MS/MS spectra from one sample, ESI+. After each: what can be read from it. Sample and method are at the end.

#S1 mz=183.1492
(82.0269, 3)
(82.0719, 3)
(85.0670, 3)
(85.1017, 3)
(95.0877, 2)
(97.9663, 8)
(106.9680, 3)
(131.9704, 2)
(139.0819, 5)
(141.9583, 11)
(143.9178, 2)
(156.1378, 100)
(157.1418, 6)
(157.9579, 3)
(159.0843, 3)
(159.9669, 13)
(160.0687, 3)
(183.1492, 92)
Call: Losses from the precursor: HCN to 156.1378. Ion C10H19N2O+, likely [M+H]+ of C10H18N2O; structure open. This scan alone may not settle the call. Retention time: 3.4 min.

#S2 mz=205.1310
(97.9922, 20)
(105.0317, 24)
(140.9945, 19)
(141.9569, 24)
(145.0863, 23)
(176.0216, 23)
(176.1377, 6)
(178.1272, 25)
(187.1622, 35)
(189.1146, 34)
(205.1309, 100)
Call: Ion formula probably C10H18N2NaO+. This scan alone may not settle the call. Some main peaks are unassigned, so the spectrum may be mixed. Retention time: 3.3 min.

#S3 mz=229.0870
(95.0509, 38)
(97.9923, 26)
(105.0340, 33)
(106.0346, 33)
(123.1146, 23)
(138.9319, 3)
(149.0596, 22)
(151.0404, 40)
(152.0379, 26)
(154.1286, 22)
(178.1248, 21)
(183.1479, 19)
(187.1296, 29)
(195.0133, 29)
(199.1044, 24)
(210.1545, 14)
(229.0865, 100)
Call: Losses from the precursor: C6H6 to 151.0404. Ion formula probably C14H13O3+. Some main peaks are unassigned, so the spectrum may be mixed. Retention time: 3.4 min.

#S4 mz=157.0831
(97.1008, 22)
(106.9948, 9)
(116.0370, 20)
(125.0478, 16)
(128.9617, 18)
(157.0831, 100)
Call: Ion formula probably C6H14NaO3+. Another ion of the same compound would help confirm this. Retention time: 3.2 min.

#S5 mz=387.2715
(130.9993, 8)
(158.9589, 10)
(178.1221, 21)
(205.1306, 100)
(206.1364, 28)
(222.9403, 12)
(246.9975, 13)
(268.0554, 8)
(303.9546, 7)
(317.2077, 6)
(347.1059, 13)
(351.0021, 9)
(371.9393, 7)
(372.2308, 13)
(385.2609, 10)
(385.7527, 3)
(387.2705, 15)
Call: Ion formula probably C20H36N4NaO2+. Retention time: 3.4 min.

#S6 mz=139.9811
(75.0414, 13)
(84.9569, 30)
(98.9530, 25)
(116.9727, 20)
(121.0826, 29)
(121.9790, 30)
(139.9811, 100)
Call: Likely inorganic or metal-containing ion. This scan alone may not settle the call. Retention time: 2.5 min.

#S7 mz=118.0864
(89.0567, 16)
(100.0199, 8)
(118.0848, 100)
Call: Ion formula probably C5H12NO2+. This scan alone may not settle the call. Retention time: 3.5 min.

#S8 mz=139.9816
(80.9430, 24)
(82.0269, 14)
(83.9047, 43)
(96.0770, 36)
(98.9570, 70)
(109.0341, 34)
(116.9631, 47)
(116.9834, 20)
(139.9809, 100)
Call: Likely inorganic or metal-containing ion. This scan alone may not settle the call. Retention time: 2.7 min.

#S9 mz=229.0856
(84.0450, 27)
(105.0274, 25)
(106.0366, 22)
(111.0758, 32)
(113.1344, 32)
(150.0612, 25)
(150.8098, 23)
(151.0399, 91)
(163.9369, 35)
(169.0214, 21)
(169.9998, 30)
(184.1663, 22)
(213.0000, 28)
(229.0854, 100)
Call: The ion is C14H13O3+. This scan alone may not settle the call. Some main peaks are unassigned, so the spectrum may be mixed. Retention time: 3.5 min.

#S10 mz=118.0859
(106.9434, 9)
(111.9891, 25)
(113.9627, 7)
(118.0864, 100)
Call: Ion formula probably C5H12NO2+. This scan alone may not settle the call. Retention time: 3.4 min.

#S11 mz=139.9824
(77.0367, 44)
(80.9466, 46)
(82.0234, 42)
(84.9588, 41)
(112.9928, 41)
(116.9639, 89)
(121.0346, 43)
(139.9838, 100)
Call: Likely inorganic or metal-containing ion. This scan alone may not settle the call. Retention time: 2.7 min.

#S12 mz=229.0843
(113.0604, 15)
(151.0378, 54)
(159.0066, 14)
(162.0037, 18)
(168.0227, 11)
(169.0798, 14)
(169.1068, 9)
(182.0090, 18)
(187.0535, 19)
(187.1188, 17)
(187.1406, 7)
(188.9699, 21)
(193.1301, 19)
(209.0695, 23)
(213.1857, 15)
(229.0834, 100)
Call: Losses from the precursor: C6H6 to 151.0378. The ion is C14H13O3+. This scan alone may not settle the call. Retention time: 3.5 min.

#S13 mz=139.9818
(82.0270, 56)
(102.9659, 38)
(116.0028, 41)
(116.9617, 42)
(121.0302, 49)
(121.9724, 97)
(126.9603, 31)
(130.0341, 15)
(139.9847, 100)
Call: Likely inorganic or metal-containing ion. This scan alone may not settle the call. Retention time: 2.8 min.

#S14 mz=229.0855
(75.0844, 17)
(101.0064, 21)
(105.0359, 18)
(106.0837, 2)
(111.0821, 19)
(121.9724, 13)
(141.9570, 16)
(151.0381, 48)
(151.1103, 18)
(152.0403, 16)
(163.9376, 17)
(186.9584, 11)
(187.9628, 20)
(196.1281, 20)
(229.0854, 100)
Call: Losses from the precursor: C6H6 to 151.0381. Ion C14H13O3+, likely [M+H]+ of C14H12O3; structure open. Retention time: 2.4 min.

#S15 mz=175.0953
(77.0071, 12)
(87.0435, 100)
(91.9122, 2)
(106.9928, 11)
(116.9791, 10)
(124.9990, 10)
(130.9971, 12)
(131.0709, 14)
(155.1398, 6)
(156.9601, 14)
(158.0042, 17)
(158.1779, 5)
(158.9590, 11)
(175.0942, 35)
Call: Ion formula probably C8H15O4+. This scan alone may not settle the call. Retention time: 2.9 min.

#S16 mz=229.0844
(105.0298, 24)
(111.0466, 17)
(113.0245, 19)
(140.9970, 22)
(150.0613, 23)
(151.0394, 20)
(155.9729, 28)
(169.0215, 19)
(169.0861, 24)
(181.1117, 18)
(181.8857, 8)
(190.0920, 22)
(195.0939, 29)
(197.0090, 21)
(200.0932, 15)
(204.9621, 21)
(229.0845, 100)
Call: The ion is C14H13O3+. This scan alone may not settle the call. Some main peaks are unassigned, so the spectrum may be mixed. Retention time: 3.5 min.

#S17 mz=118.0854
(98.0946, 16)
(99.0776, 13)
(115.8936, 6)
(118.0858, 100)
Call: Ion formula probably C5H12NO2+. This scan alone may not settle the call. Retention time: 3.2 min.

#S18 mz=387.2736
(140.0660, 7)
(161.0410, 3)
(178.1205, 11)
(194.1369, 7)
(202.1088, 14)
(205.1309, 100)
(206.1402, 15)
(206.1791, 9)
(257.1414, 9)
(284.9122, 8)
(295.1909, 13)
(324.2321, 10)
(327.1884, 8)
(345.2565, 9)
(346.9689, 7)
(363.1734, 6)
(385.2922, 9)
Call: The ion is C20H36N4NaO2+. This scan alone may not settle the call. Retention time: 3.4 min.

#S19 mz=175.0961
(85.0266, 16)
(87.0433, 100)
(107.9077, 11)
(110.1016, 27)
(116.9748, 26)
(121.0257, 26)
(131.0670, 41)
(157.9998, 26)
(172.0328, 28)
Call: Ion formula probably C8H15O4+. Some main peaks are unassigned, so the spectrum may be mixed. Retention time: 3.0 min.

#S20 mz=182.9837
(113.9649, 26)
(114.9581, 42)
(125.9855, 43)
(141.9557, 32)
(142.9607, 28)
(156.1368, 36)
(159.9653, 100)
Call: Likely inorganic or metal-containing ion. This scan alone may not settle the call. Retention time: 2.8 min.

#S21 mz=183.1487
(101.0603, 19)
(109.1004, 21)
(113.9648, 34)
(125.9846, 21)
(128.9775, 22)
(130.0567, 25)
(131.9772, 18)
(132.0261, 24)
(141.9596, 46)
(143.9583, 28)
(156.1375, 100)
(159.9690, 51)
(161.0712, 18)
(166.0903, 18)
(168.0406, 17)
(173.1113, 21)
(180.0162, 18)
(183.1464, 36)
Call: Losses from the precursor: HCN to 156.1375. The ion is C10H19N2O+. This scan alone may not settle the call. Some main peaks are unassigned, so the spectrum may be mixed. Retention time: 3.3 min.

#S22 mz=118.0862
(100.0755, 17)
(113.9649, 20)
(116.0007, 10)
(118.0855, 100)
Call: Losses from the precursor: H2O to 100.0755. The ion is C5H12NO2+. Retention time: 2.7 min.

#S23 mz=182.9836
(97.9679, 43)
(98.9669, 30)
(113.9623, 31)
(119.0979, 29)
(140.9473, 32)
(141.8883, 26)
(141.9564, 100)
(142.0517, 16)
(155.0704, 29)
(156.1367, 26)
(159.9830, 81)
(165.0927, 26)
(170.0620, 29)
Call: Likely inorganic or metal-containing ion. This scan alone may not settle the call. Retention time: 2.7 min.

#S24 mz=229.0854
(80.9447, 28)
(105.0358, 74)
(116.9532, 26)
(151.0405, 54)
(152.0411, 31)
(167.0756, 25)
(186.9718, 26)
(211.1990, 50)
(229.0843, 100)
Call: Ion C14H13O3+, likely [M+H]+ of C14H12O3; structure open. Some main peaks are unassigned, so the spectrum may be mixed. Retention time: 2.3 min.

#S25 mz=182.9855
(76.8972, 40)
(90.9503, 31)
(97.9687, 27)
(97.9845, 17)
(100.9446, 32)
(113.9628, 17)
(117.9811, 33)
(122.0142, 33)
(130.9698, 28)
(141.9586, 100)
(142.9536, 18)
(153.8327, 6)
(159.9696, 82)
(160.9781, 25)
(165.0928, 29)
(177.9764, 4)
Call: Likely inorganic or metal-containing ion. This scan alone may not settle the call. Retention time: 2.7 min.

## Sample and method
Source given for the study: Homo sapiens
Acquired on: maXis
Material: personal beauty product
Method: UPLC-Q-TOF maXis positive mode
Study: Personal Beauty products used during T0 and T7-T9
